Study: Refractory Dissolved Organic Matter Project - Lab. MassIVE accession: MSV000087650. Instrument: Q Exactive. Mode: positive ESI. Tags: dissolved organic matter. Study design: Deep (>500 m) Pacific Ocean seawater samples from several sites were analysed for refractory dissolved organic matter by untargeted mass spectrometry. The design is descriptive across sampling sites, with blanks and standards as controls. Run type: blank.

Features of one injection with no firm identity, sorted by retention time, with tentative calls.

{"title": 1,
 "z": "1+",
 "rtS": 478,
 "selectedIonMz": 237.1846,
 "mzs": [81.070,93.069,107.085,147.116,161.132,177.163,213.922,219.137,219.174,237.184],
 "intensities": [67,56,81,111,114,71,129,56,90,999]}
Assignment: Ion C15H25O2+, likely [M+H]+ of C15H24O2; structure open. Estimated probability 0.79.
Peak assignments: 81.070 C6H9+ | 93.069 C7H9+ | 107.085 C8H11+ | 147.116 C11H15+ (loss of C4H10O2) | 161.132 C12H17+ (loss of C3H8O2) | 177.163 C13H21+ (loss of C2H4O2) | 219.174 C15H23O+ (loss of H2O) | 237.184 C15H25O2+ (precursor)

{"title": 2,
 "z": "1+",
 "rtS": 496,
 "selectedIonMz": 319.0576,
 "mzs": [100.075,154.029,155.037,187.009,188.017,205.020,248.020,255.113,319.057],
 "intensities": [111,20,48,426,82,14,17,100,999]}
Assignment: Ion C10H20N2NaO2S3+, likely [M+Na]+ of C10H20N2O2S3; structure open. Estimated probability 0.80.
Peak assignments: 100.075 C5H10NO+ | 154.029 C5H9NNaOS+ | 188.017 C5H11NNaOS2+ | 255.113 C10H20N2NaO2S+ (loss of S2) | 319.057 C10H20N2NaO2S3+ (precursor)
Ranked candidates for C10H20N2O2S3 [M+Na]+: CCN(CC)C(=O)SSSC(=O)N(CC)CC (in silico): 20% | not listed: 80%

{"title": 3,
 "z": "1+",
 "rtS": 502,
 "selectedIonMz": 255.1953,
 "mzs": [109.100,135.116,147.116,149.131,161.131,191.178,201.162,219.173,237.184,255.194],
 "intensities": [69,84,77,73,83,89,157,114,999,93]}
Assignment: Ion C15H27O3+, likely [M+H]+ of C15H26O3; structure open. Estimated probability 0.90.
Peak assignments: 109.100 C8H13+ | 135.116 C10H15+ | 149.131 C11H17+ | 191.178 C14H23+ (loss of CH2O2 + H2O) | 201.162 C15H21+ (loss of 3 H2O) | 219.173 C15H23O+ (loss of 2 H2O) | 237.184 C15H25O2+ (loss of H2O) | 255.194 C15H27O3+ (precursor)
Ranked candidates for C15H26O3 [M+H]+: 3,4-Dihydroxydihydroagarofuran, CC1(C)OC23CC1CCC2(C)CCC(O)C3(C)O: 16% | Gloeosteretriol, CC1C(O)CC2(O)CC3(O)CC(C)(C)CC3C12C: 8% | not listed: 76%

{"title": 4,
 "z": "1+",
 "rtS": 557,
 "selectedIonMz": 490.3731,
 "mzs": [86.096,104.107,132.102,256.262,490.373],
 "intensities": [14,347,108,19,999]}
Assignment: Likely LDGCC 16:0, CCCCCCCCCCCCCCCC(=O)OCC(O)COC(OCC[N+](C)(C)C)C(=O)[O-] or a close isomer (C26H51NO7, [M+H]+). Estimated probability 0.82.
Peak assignments: 86.096 C5H12N+ | 104.107 C5H14NO+ | 132.102 C6H14NO2+ | 256.262 C16H34NO+ | 490.373 C26H52NO7+ (precursor)
Ranked candidates for C26H51NO7 [M+H]+: LDGCC 16:0, CCCCCCCCCCCCCCCC(=O)OCC(O)COC(OCC[N+](C)(C)C)C(=O)[O-]: 82% | not listed: 18%

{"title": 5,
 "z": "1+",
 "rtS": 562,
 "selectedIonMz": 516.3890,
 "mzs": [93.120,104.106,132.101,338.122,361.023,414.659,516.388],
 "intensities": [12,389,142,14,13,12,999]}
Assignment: Likely LDGCC 18:1, CCCCCCCCC=CCCCCCCCC(=O)OCC(O)COC(OCC[N+](C)(C)C)C(=O)[O-] or a close isomer (C28H53NO7, [M+H]+). Estimated probability 0.82.
Peak assignments: 104.106 C5H14NO+ | 132.101 C6H14NO2+ | 516.388 C28H54NO7+ (precursor)
Ranked candidates for C28H53NO7 [M+H]+: LDGCC 18:1, CCCCCCCCC=CCCCCCCCC(=O)OCC(O)COC(OCC[N+](C)(C)C)C(=O)[O-]: 82% | not listed: 18%

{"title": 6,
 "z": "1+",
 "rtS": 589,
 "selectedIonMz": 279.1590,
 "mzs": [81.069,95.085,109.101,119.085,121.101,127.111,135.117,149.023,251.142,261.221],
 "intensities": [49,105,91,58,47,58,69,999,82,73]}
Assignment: Ion C16H23O4+, likely [M+H]+ of C16H22O4; structure open. Likely class: Benzene and substituted derivatives. Estimated probability 1.00.
Peak assignments: 81.069 C6H9+ | 95.085 C7H11+ | 109.101 C8H13+ | 119.085 C9H11+ | 121.101 C9H13+ | 127.111 C8H15O+ | 135.117 C10H15+ | 149.023 C8H5O3+
Ranked candidates for C16H22O4 [M+H]+: Dibutyl phthalate, CCCCOC(=O)c1ccccc1C(=O)OCCCC: 30% | Diisobutyl phthalate, CC(C)COC(=O)c1ccccc1C(=O)OCC(C)C: 8% | MEHP, CCCCC(CC)COC(=O)c1ccccc1C(=O)O: 7% | Di-tert-butyl phthalate, CC(C)(C)OC(=O)c1ccccc1C(=O)OC(C)(C)C: 6% | Octyl hydrogen phthalate, CCCCCCCCOC(=O)c1ccccc1C(=O)O: 5% | not listed: 44%

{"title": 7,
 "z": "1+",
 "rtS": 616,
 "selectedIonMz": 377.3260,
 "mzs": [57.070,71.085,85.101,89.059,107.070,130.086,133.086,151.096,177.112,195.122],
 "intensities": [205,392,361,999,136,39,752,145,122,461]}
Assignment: Tentatively 2-[2-[2-(2-tridecoxyethoxy)ethoxy]ethoxy]ethanol, CCCCCCCCCCCCCOCCOCCOCCOCCO or a related isomer (C21H44O5, [M+H]+). Likely class: Organooxygen compounds. Estimated probability 0.58.
Peak assignments: 57.070 C4H9+ | 71.085 C5H11+ | 85.101 C6H13+ | 107.070 C4H11O3+ | 151.096 C6H15O4+ | 195.122 C8H19O5+
Ranked candidates for C21H44O5 [M+H]+: 2-[2-[2-(2-tridecoxyethoxy)ethoxy]ethoxy]ethanol, CCCCCCCCCCCCCOCCOCCOCCOCCO: 58% | not listed: 42%

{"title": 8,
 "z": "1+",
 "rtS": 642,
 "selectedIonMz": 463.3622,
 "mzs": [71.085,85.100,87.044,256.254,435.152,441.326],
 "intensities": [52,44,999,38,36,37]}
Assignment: Ion C25H51O7+, likely [M+H]+ of C25H50O7; structure open. Estimated probability 0.84.
Peak assignments: 71.085 C5H11+ | 85.100 C6H13+ | 87.044 C4H7O2+
Ranked candidates for C25H50O7 [M+H]+: CCCCCCCCCCCCCOCCOCCOCCOCCOCCOC(C)=O: 45% | not listed: 55%

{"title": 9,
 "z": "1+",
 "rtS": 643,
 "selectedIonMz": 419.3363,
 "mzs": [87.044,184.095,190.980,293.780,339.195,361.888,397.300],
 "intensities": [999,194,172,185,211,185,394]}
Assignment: Ion formula probably C23H47O6+. A better scan would help confirm this.

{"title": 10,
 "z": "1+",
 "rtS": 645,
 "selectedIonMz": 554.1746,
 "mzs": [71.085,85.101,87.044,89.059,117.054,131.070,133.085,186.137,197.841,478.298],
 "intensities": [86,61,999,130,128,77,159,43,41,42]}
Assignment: Small ions: 133.085 C6H13O3+, 131.070 C6H11O3+, 117.054 C5H9O3+, 89.059 C4H9O2+, 87.044 C4H7O2+, 85.101 C6H13+, 71.085 C5H11+. Often a marker: 133.085 (polyethylene glycol unit); isomers are possible. No formula scored well. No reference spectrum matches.

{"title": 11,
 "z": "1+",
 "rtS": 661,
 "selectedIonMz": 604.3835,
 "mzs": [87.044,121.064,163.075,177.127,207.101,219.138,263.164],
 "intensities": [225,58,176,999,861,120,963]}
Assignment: Likely Cc1cc(CCC(=O)OCCOCCOCCOC(=O)CCc2cc(C)c(O)c(C(C)(C)C)c2)cc(C(C)(C)C)c1O (C34H50O8, [M+NH4]+). Likely class: Benzene and substituted derivatives. Estimated probability 0.84.
Peak assignments: 87.044 C4H7O2+ | 121.064 C8H9O+ | 163.075 C10H11O2+ | 177.127 C12H17O+ | 207.101 C12H15O3+ | 219.138 C14H19O2+ | 263.164 C16H23O3+
Ranked candidates for C34H50O8 [M+NH4]+: Cc1cc(CCC(=O)OCCOCCOCCOC(=O)CCc2cc(C)c(O)c(C(C)(C)C)c2)cc(C(C)(C)C)c1O: 84% | not listed: 16%

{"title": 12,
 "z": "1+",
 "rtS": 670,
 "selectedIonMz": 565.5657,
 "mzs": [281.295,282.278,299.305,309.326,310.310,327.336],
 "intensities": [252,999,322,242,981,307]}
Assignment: Likely N-[2-(hexadecanoylamino)ethyl]octadecanamide, CCCCCCCCCCCCCCCCCC(=O)NCCNC(=O)CCCCCCCCCCCCCCC or a close isomer (C36H72N2O2, [M+H]+). Likely class: Fatty Acyls. Estimated probability 0.73.
Peak assignments: 281.295 C18H37N2+ | 282.278 C18H36NO+ | 299.305 C18H39N2O+ | 309.326 C20H41N2+ | 310.310 C20H40NO+ | 327.336 C20H43N2O+
Ranked candidates for C36H72N2O2 [M+H]+: N-[2-(hexadecanoylamino)ethyl]octadecanamide, CCCCCCCCCCCCCCCCCC(=O)NCCNC(=O)CCCCCCCCCCCCCCC: 73% | not listed: 27%

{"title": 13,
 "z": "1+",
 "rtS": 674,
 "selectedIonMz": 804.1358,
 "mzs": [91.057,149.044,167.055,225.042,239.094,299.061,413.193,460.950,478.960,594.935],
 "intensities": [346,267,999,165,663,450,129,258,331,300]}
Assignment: Likely siloxane background ion. Estimated probability 0.95.

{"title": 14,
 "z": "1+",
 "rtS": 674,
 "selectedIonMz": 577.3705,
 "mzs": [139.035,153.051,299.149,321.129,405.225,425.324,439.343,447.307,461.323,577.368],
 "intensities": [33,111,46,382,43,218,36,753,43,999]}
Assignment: Ion formula probably C31H54NaO8+.
Peak assignments: 139.035 C5H8NaO3+ | 153.051 C6H10NaO3+ | 299.149 C15H23O6+ | 321.129 C15H22NaO6+ | 405.225 C21H34NaO6+ | 425.324 C25H45O5+ | 447.307 C25H44NaO5+ | 461.323 C26H46NaO5+ | 577.368 C31H54NaO8+ (precursor)

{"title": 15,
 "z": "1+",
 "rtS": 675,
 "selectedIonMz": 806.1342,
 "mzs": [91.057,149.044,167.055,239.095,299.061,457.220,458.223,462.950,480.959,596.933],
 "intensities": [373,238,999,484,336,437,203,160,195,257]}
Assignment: Small ions: 149.044 C5H9O5+. No formula scored well. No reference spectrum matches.

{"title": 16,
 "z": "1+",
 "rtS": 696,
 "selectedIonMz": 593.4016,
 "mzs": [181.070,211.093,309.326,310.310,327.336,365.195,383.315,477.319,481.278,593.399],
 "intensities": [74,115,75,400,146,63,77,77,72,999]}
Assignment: Composition C32H58NaO8+; not identified further. A better scan would help confirm this.

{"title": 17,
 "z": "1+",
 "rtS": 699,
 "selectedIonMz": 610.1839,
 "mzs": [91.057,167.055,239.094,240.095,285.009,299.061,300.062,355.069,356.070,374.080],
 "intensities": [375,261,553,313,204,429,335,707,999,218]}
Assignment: Likely siloxane background ion. Estimated probability 0.95.

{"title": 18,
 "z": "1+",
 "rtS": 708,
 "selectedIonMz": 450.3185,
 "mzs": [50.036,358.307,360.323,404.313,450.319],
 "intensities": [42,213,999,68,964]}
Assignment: Formula candidates: C24H45NNaO5+, score 0.13. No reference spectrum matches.

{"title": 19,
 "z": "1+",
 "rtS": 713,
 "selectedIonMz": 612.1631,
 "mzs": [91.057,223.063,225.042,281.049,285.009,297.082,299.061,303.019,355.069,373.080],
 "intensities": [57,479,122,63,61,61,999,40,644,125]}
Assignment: Likely siloxane background ion. Estimated probability 0.95.

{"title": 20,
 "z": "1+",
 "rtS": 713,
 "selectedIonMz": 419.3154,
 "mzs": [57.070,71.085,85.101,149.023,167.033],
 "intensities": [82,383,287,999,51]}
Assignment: Formula candidates: C26H43O4+, score 0.90. The first would be C26H42O4 as [M+H]+. If C26H43O4+: peaks explained: 167.033 C8H7O4+, 149.023 C8H5O3+, 85.101 C6H13+, 71.085 C5H11+, 57.070 C4H9+. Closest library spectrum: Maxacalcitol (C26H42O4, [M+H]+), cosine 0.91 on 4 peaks; too weak to name it.

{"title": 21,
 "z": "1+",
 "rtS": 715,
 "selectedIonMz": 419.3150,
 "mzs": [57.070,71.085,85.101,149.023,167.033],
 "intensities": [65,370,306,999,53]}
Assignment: Formula candidates: C26H43O4+, score 0.88. The first would be C26H42O4 as [M+H]+. If C26H43O4+: fragments: 167.033 C8H7O4+, 149.023 C8H5O3+, 85.101 C6H13+, 71.085 C5H11+, 57.070 C4H9+. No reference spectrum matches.

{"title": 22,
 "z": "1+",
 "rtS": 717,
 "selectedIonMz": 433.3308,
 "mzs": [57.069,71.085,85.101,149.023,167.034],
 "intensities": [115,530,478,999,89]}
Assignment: Ion C27H45O4+, likely [M+H]+ of C27H44O4; structure open. Likely class: Benzene and substituted derivatives. Estimated probability 0.90.
Peak assignments: 57.069 C4H9+ | 71.085 C5H11+ | 85.101 C6H13+ | 149.023 C8H5O3+ | 167.034 C8H7O4+
Ranked candidates for C27H44O4 [M+H]+: CC(C)CCCCCCCOC(=O)c1ccccc1C(=O)OCCCCCCC(C)C: 14% | 2-O-decyl 1-O-nonyl benzene-1,2-dicarboxylate, CCCCCCCCCCOC(=O)c1ccccc1C(=O)OCCCCCCCCC: 9% | not listed: 77%

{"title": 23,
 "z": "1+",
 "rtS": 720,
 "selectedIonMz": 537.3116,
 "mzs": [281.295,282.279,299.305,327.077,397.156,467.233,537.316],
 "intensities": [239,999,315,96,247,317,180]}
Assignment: Ion formula probably C33H46O4P+. Much of the strong signal is not assigned to this ion.

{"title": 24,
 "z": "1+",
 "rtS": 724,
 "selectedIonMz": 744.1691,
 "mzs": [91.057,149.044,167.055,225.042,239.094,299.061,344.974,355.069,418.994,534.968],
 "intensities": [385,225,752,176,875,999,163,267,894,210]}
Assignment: Likely siloxane background ion. Estimated probability 0.95.

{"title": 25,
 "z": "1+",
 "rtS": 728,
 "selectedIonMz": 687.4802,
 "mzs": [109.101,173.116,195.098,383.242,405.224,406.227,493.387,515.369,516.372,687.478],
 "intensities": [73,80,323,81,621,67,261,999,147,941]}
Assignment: Ion formula probably C39H68NaO8+.
Peak assignments: 109.101 C8H13+ | 173.116 C9H17O3+ | 195.098 C9H16NaO3+ | 383.242 C21H35O6+ | 405.224 C21H34NaO6+ | 493.387 C30H53O5+ | 515.369 C30H52NaO5+ | 687.478 C39H68NaO8+ (precursor)

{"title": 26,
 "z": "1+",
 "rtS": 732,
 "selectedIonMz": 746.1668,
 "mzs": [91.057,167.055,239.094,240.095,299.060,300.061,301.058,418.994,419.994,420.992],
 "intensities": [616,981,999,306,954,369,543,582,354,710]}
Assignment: No formula scored well. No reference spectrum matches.

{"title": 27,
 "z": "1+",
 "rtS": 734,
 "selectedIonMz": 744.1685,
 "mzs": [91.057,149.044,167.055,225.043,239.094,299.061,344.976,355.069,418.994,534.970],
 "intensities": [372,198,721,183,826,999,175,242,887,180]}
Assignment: Likely siloxane background ion. Estimated probability 0.95.

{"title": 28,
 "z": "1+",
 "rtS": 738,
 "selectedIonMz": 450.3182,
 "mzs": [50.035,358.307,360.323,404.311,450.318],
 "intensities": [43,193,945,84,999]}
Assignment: Formula candidates: C24H45NNaO5+, score 0.16. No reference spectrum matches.

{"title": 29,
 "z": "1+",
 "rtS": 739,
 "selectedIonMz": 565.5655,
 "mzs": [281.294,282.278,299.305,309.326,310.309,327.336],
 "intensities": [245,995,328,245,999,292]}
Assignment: Likely N-[2-(hexadecanoylamino)ethyl]octadecanamide, CCCCCCCCCCCCCCCCCC(=O)NCCNC(=O)CCCCCCCCCCCCCCC or a close isomer (C36H72N2O2, [M+H]+). Likely class: Fatty Acyls. Estimated probability 0.73.
Peak assignments: 281.294 C18H37N2+ | 282.278 C18H36NO+ | 299.305 C18H39N2O+ | 309.326 C20H41N2+ | 310.309 C20H40NO+ | 327.336 C20H43N2O+
Ranked candidates for C36H72N2O2 [M+H]+: N-[2-(hexadecanoylamino)ethyl]octadecanamide, CCCCCCCCCCCCCCCCCC(=O)NCCNC(=O)CCCCCCCCCCCCCCC: 73% | not listed: 27%

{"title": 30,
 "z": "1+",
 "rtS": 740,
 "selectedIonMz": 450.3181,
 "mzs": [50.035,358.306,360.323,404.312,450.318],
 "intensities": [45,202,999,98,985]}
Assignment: Formula candidates: C24H45NNaO5+, score 0.16. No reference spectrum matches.

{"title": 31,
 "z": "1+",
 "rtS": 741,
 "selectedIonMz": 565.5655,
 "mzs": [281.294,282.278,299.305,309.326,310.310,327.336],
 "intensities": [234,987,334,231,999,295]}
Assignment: Likely N-[2-(hexadecanoylamino)ethyl]octadecanamide, CCCCCCCCCCCCCCCCCC(=O)NCCNC(=O)CCCCCCCCCCCCCCC or a close isomer (C36H72N2O2, [M+H]+). Likely class: Fatty Acyls. Estimated probability 0.73.
Peak assignments: 281.294 C18H37N2+ | 282.278 C18H36NO+ | 299.305 C18H39N2O+ | 309.326 C20H41N2+ | 310.310 C20H40NO+ | 327.336 C20H43N2O+
Ranked candidates for C36H72N2O2 [M+H]+: N-[2-(hexadecanoylamino)ethyl]octadecanamide, CCCCCCCCCCCCCCCCCC(=O)NCCNC(=O)CCCCCCCCCCCCCCC: 73% | not listed: 27%

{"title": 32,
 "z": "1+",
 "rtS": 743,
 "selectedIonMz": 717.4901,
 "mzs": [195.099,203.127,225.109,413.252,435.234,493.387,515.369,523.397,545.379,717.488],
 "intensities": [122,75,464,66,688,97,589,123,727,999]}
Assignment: No formula scored well. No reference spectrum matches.

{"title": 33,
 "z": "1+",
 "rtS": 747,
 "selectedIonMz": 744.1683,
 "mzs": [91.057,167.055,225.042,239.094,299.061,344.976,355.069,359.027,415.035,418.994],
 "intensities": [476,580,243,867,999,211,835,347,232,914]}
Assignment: Likely siloxane background ion. Estimated probability 0.95.

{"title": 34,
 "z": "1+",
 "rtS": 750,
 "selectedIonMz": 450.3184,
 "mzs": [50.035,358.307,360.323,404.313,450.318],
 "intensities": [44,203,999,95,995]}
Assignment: Formula candidates: C24H45NNaO5+, score 0.13. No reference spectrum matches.
